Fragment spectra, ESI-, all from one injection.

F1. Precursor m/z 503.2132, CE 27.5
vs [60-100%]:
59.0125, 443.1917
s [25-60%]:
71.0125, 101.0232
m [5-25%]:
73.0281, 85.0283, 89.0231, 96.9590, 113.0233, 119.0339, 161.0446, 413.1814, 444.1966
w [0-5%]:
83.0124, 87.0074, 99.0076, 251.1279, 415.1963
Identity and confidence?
Best ion formula, uncertain: C23H35O12-. The call may need more than this one scan.

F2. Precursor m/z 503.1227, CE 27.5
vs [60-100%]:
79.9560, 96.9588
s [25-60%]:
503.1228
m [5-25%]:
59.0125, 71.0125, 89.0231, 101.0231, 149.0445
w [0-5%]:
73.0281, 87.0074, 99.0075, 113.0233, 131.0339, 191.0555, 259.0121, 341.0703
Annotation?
Best ion formula, uncertain: C21H27O12S-.

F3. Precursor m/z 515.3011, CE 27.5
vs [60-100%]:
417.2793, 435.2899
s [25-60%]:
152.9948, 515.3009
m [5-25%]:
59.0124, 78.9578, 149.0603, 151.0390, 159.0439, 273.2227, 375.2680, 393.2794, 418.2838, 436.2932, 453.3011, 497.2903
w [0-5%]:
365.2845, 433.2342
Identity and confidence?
Likely formula C30H44O7 ([M-H]-, ion C30H43O7-).

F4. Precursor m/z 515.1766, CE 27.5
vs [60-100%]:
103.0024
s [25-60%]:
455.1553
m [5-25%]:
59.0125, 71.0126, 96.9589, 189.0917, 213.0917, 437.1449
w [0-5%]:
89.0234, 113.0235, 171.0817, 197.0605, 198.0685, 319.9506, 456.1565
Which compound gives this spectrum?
Composition C23H31O13-; not identified further.

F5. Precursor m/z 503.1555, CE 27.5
vs [60-100%]:
59.0125, 79.9560, 96.9589, 311.0922 [C18H15O5-], 323.0923 [C19H15O5-]
s [25-60%]:
292.0741 [C18H12O4-•], 296.0688 [C17H12O5-•], 308.0685, 485.1453 [C25H25O10-], 503.1528 [precursor]
m [5-25%]:
71.0124, 221.1176, 279.0661 [C17H11O4-], 280.0741 [C17H12O4-•], 291.0664 [C18H11O4-], 307.0616 [C18H11O5-], 341.1026, 473.1438
Annotation?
Likely formula C25H28O11 ([M-H]-, ion C25H27O11-).

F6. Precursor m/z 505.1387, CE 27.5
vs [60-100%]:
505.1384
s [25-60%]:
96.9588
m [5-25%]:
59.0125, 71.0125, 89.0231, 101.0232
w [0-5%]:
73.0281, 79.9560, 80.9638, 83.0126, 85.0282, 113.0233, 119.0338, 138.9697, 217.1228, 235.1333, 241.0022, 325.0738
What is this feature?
Likely formula C21H30O12S ([M-H]-, ion C21H29O12S-).

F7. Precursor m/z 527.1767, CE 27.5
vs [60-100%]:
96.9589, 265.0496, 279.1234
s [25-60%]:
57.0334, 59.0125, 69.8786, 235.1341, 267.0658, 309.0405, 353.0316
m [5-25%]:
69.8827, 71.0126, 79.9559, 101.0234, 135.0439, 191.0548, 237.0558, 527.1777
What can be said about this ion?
Unassigned.

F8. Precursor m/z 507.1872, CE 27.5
vs [60-100%]:
327.1237 [C19H19O5-]
s [25-60%]:
312.1004 [C18H16O5-•], 315.1239 [C18H19O5-]
m [5-25%]:
96.0078, 295.0970, 296.1053, 300.1004 [C17H16O5-•], 311.0926 [C18H15O5-], 328.1278, 345.1330, 477.1777 [C24H29O10-], 507.1867 [precursor]
w [0-5%]:
59.0125, 255.0660 [C15H11O4-], 256.1099, 267.0665 [C16H11O4-], 316.1272, 489.1867
Annotation?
[M-H]- of C25H32O11; a weak lead is Massonianoside D, COc1cc(C2Oc3c(O)cc(CCCO)cc3C2CO)ccc1OC1OC(CO)C(O)C(O)C1O or something close to it. Class: 2-arylbenzofuran flavonoids.

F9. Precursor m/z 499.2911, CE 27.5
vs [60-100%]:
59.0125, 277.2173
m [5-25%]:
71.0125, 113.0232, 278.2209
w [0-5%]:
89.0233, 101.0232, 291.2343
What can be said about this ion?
Best ion formula, uncertain: C26H43O9-. The call may need more than this one scan.

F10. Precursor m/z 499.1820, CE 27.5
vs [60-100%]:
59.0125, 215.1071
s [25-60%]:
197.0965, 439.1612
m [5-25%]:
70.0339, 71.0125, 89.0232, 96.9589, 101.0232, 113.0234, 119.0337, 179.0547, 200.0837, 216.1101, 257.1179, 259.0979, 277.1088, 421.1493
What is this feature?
Composition C23H31O12-; not identified further.

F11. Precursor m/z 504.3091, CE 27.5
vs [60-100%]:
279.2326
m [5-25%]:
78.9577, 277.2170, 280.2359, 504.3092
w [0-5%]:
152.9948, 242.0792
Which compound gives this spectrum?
Likely formula C25H48NO7P ([M-H]-, ion C25H47NO7P-).

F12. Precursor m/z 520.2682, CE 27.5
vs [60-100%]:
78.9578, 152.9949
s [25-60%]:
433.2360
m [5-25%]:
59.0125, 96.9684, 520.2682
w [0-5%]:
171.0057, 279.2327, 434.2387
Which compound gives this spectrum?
Best ion formula, uncertain: C24H43NO9P-. The call may need more than this one scan.

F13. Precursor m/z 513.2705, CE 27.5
vs [60-100%]:
59.0125, 291.1966 [C18H27O3-]
m [5-25%]:
71.0126, 101.0230, 113.0232, 165.1275, 247.2061, 273.1859 [C18H25O2-], 292.2004, 333.2073 [C20H29O4-]
w [0-5%]:
85.0284, 89.0232, 96.9588, 119.0338, 161.0446, 305.2124
Which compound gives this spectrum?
Best ion formula, uncertain: C26H41O10-. The call may need more than this one scan.
Structure candidates for C24H38O8 [M+CH3COO]-, most likely first: CC(C=CC1(O)C(C)=CC(=O)CC1(C)C)=CCCC(C)OC1OC(CO)C(O)C(O)C1O, p=18%; something else, p=82%

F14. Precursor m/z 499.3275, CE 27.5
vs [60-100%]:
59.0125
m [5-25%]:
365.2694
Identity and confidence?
Composition C27H47O8-; not identified further.

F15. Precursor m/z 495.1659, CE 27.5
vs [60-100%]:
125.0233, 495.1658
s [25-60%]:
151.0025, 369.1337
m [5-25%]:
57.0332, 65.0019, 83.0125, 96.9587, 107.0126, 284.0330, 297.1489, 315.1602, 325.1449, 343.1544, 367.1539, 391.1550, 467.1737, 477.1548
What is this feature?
Composition C27H27O9-; not identified further.

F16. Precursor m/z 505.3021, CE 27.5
vs [60-100%]:
255.2326 [C16H31O2-], 505.3018 [precursor]
s [25-60%]:
279.2329 [C18H31O2-]
m [5-25%]:
59.0125, 71.0125, 75.0074, 78.9577, 85.0283, 99.0076, 110.9841, 113.0233, 167.0105, 249.0612 [C9H13O8-], 256.2356, 423.2514, 447.2513
w [0-5%]:
72.9918, 87.0075
Which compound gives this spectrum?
Best ion formula, uncertain: C25H45O10-. The call may need more than this one scan.

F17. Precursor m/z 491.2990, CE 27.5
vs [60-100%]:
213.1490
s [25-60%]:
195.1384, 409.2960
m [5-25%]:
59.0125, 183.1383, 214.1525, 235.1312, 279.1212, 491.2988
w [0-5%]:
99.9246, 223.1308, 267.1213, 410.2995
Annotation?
Unknown.

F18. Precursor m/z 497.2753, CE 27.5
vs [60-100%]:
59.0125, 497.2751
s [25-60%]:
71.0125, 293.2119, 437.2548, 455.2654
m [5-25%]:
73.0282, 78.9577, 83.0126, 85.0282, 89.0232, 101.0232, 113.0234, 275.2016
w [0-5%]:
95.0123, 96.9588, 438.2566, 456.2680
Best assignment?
Neutral losses: C2H2O to 455.2654, C2H4O2 to 437.2548.

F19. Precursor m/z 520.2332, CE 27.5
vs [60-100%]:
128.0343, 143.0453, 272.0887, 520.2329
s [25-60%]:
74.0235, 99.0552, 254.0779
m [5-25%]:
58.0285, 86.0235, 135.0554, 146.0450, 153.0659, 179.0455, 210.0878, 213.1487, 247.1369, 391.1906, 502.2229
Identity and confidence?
Neutral losses: H2O to 502.2229, C5H7NO3 to 391.1906.

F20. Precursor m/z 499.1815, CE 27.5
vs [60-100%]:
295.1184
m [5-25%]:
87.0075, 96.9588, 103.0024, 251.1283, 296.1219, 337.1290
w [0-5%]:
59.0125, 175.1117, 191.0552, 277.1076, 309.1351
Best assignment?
Likely formula C23H32O12 ([M-H]-, ion C23H31O12-).

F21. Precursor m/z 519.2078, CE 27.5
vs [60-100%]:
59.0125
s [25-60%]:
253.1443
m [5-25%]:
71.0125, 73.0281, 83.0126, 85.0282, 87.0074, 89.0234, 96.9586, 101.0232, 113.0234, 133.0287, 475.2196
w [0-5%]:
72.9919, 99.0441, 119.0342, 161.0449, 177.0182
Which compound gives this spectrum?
Likely formula C23H36O13 ([M-H]-, ion C23H35O13-).

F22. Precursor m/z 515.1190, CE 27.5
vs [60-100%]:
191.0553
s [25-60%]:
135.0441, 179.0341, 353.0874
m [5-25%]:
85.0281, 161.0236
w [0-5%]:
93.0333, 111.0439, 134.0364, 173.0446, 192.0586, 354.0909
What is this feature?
Best ion formula, uncertain: C25H23O12-. The call may need more than this one scan.

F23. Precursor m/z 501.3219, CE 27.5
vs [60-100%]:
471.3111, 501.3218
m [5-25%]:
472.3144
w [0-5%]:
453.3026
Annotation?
Composition C30H45O6-; not identified further.

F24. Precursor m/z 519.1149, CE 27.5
vs [60-100%]:
299.0197, 315.0509 [C16H11O7-]
s [25-60%]:
135.0442, 179.0341, 243.0298 [C13H7O5-], 271.0246, 300.0268, 314.0433 [C16H10O7-•], 519.1145 [precursor]
m [5-25%]:
59.0125, 96.9589, 133.0286, 177.0185, 199.0399 [C12H7O3-], 255.0298, 313.0712, 316.0547, 475.1244 [C23H23O11-]
Which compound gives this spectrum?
[M-H]- of C24H24O13; a weak lead is isorhamnetin 3-(6''-acetylgalactoside), COc1cc(-c2oc3cc(O)cc(O)c3c(=O)c2OC2OC(COC(C)=O)C(O)C(O)C2O)ccc1O or something close to it. Class: Flavonoids.
Structure candidates for C24H24O13 [M-H]-, most likely first: isorhamnetin 3-(6''-acetylgalactoside), COc1cc(-c2oc3cc(O)cc(O)c3c(=O)c2OC2OC(COC(C)=O)C(O)C(O)C2O)ccc1O, p=19%; something else, p=81%

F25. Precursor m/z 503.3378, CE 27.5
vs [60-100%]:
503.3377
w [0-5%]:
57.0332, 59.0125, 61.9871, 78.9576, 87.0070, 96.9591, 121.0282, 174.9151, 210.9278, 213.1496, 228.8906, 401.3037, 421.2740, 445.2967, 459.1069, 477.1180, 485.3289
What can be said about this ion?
Best ion formula, uncertain: C30H47O6-.

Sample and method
Organism listed for the study: Taraxacum mongolicum
Mass spectrometer: Q Exactive
Data set: Reference metabolome of Taraxacum mongolicum, several tissues, redundant spectra removed
